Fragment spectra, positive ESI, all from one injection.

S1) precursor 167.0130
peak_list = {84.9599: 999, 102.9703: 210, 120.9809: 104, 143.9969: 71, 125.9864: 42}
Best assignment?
Likely inorganic or metal-containing ion. Confidence 0.80. Observed at 4.8 min.

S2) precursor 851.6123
peak_list = {551.5035: (999, "C35H67O4+"), 95.0856: (245, "C7H11+"), 301.1165: (227, "C9H22N2O7P+"), 109.1012: (152, "C8H13+"), 81.0701: (133, "C6H9+"), 97.1014: (108, "C7H13+"), 83.0856: (106, "C6H11+"), 84.0811: (105, "C5H10N+"), 851.6162: (81, "precursor"), 123.1169: (72, "C9H15+")}
Which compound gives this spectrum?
Tentatively CCCCCCCCCCCCCCCCC(=O)OCC(COP(=O)(O)OCC(O)COC(=O)C(N)CCCCN)OC(=O)CCCCCCCCCCCCCC or a related isomer (C44H87N2O11P, [M+H]+). Confidence 0.52. Observed at 5.2 min.
Possible structures for C44H87N2O11P [M+H]+ (probability): CCC(C)CCCCCCCCCCCCC(=O)OCC(COP(=O)(O)OCC(O)COC(=O)C(N)CCCCN)OC(=O)CCCCCCCCCCC(C)CC: 0.29 | CCCCCCCCCCCCCCCC(=O)OCC(COP(=O)(O)OCC(O)COC(=O)C(N)CCCCN)OC(=O)CCCCCCCCCCCCCCC: 0.17 | CCCCCCCCCCCCCCCCC(=O)OCC(COP(=O)(O)OCC(O)COC(=O)C(N)CCCCN)OC(=O)CCCCCCCCCCCCCC: 0.13 | something else: 0.41

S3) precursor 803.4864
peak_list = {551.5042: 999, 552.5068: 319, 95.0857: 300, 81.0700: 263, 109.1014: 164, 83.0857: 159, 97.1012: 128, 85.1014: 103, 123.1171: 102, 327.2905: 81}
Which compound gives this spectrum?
Small ions: 123.1171 C9H15+, 109.1014 C8H13+, 97.1012 C7H13+, 95.0857 C7H11+, 85.1014 C6H13+, 83.0857 C6H11+, 81.0700 C6H9+. Observed at 5.2 min.

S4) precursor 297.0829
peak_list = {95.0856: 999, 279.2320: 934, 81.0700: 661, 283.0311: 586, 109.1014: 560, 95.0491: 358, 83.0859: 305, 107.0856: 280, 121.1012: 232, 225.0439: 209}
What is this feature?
Small ions: 107.0856 C8H11+, 95.0856 C7H11+, 95.0491 C6H7O+, 83.0859 C6H11+, 81.0700 C6H9+. Observed at 5.3 min.

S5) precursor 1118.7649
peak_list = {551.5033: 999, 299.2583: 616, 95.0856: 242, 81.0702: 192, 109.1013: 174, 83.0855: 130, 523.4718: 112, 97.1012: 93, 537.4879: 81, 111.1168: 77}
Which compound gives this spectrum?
Small ions: 111.1168 C8H15+, 109.1013 C8H13+, 97.1012 C7H13+, 95.0856 C7H11+, 83.0855 C6H11+, 81.0702 C6H9+. Observed at 5.6 min.

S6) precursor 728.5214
peak_list = {120.9662: 999, 164.0085: (789, "C2H8NNaO4P+"), 551.5038: 616, 573.4874: 573, 671.4616: (556, "C35H69NaO8P+ (C3H7N lost)"), 728.5226: (422, "precursor"), 587.5014: (370, "C36H68NaO4+"), 95.0857: (306, "C7H11+"), 565.5217: (272, "C36H69O4+"), 109.1013: (195, "C8H13+")}
Annotation?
Ion formula C38H76NNaO8P+; adduct and structure open. Confidence 0.96. Observed at 5.6 min.

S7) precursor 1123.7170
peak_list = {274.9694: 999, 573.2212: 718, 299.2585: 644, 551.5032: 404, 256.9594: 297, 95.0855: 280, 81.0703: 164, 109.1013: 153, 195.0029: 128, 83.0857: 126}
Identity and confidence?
Small ions: 109.1013 C8H13+, 95.0855 C7H11+, 83.0857 C6H11+, 81.0703 C6H9+. Observed at 5.6 min.

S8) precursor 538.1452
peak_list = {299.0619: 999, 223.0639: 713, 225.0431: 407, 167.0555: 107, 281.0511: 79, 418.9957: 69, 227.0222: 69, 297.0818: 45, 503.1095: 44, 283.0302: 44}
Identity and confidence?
Likely siloxane background ion. Confidence 0.95. Observed at 5.9 min.

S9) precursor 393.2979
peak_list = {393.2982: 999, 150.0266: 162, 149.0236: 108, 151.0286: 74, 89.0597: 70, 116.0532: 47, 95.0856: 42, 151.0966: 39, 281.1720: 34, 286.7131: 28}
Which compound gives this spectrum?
Ion formula C22H42NaO4+; adduct and structure open. Observed at 6.0 min.

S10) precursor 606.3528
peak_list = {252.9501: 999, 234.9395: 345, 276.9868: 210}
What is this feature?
Ranked ion formulas (unconfirmed): C28H53N3O9P+ (score 0.18, explains 79%). Observed at 6.5 min.

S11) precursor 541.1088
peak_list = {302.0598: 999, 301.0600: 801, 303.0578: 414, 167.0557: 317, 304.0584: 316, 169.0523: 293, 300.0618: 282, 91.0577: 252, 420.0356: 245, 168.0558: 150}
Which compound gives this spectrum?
Small ions: 168.0558 C10H6N3+. Observed at 6.7 min.

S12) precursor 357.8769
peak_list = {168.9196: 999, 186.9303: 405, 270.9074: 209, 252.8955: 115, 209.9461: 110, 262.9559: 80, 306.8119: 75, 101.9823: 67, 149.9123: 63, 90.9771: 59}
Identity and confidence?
Likely inorganic or metal-containing ion. Confidence 0.80. Observed at 7.8 min.

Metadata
Source: Bacillus subtilis
Acquired on: Q Exactive
Preparation in this study: Cells grown in LB, quenched in cold methanol, sonicated, dried, resuspended in 50% methanol with 1% formic acid. Q Exactive, C18 Kinetex column, water/acetonitrile with formic acid gradient, positive mode data-dependent MS/MS.
Strain: ALBA01
Treatment: pre-ST (never exposed to fungus)
Study: Bacillus-Fungus interaction IV
Tags: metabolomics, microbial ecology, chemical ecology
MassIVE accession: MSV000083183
